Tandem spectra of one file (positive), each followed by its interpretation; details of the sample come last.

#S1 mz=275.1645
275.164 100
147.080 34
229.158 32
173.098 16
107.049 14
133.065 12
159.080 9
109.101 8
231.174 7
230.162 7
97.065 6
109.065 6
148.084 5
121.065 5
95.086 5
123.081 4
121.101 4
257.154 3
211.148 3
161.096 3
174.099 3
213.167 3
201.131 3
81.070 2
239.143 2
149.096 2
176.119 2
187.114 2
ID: Tentatively Podocarpic acid, CC1(C(=O)O)CCCC2(C)c3cc(O)ccc3CCC12 (C17H22O3, [M+H]+). Retention time: 4.4 min.
Assigned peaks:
- 81.070 = C6H9+ (loss of C11H14O3)
- 95.086 = C7H11+ (loss of C10H12O3)
- 97.065 = C6H9O+ (loss of C11H14O2)
- 107.049 = C7H7O+ (loss of C10H16O2)
- 109.065 = C7H9O+ (loss of C10H14O2)
- 109.101 = C8H13+ (loss of C9H10O3)
- 121.065 = C8H9O+ (loss of C9H14O2)
- 121.101 = C9H13+ (loss of C8H10O3)
- 123.081 = C8H11O+ (loss of C9H12O2)
- 133.065 = C9H9O+ (loss of C8H14O2)
- 147.080 = C10H11O+ (loss of C7H12O2)
- 149.096 = C10H13O+ (loss of C7H10O2)
- 159.080 = C11H11O+ (loss of C6H12O2)
- 161.096 = C11H13O+ (loss of C6H10O2)
- 211.148 = C16H19+ (loss of CH2O2 + H2O)
- 229.158 = C16H21O+ (loss of CH2O2)
- 231.174 = C16H23O+ (loss of CO2)
- 239.143 = C17H19O+ (loss of 2 H2O)
- 257.154 = C17H21O2+ (loss of H2O)
- 275.164 = C17H23O3+ precursor
Candidates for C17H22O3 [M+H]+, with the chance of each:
- Podocarpic acid, CC1(C(=O)O)CCCC2(C)c3cc(O)ccc3CCC12: 53%
- 13-Hydroxy-8,11,13-podocarpatrien-18-oic acid, CC1(C(=O)O)CCCC2(C)c3ccc(O)cc3CCC12: 16%
- not listed: 31%

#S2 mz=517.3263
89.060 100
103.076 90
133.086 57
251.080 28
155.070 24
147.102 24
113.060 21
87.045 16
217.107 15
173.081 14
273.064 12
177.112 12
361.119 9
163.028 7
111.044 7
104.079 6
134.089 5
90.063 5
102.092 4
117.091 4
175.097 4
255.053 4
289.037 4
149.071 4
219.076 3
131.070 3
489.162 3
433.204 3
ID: Tentatively COCCOCCOCCOCCOCCOCCOCCOCCOCCOCCOCCO or a related isomer (C23H48O12, [M+H]+). Likely class: Organooxygen compounds. Retention time: 4.6 min.
Assigned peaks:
- 87.045 = C4H7O2+
- 89.060 = C4H9O2+
- 103.076 = C5H11O2+
- 111.044 = C6H7O2+
- 113.060 = C6H9O2+
- 117.091 = C6H13O2+
- 133.086 = C6H13O3+
- 147.102 = C7H15O3+
- 173.081 = C8H13O4+
- 175.097 = C8H15O4+
- 177.112 = C8H17O4+
- 217.107 = C10H17O5+
Candidates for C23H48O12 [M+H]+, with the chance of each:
- COCCOCCOCCOCCOCCOCCOCCOCCOCCOCCOCCO: 36%
- not listed: 64%

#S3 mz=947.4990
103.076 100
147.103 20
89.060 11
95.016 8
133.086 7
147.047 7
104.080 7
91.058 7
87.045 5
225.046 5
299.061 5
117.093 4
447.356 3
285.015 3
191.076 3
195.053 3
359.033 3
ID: By mass alone: 89.060 C4H9O2+, 87.045 C4H7O2+. No confident formula. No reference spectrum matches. Retention time: 10.7 min.

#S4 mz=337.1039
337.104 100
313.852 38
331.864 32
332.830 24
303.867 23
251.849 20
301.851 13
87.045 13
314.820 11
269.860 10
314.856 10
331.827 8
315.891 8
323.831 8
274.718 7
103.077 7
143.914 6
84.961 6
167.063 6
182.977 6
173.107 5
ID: By mass alone: 103.077 C5H11O2+, 87.045 C4H7O2+. No confident formula. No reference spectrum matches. Retention time: 11.5 min.

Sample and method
Sample origin: Homo sapiens
Instrument: Q Exactive
Preparation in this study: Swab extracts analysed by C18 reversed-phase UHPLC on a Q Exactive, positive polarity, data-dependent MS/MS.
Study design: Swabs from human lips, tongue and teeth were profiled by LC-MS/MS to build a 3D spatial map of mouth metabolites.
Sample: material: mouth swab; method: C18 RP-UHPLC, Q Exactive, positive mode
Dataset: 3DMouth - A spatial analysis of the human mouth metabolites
Keywords: Human, Swab, Mouth, Teeth
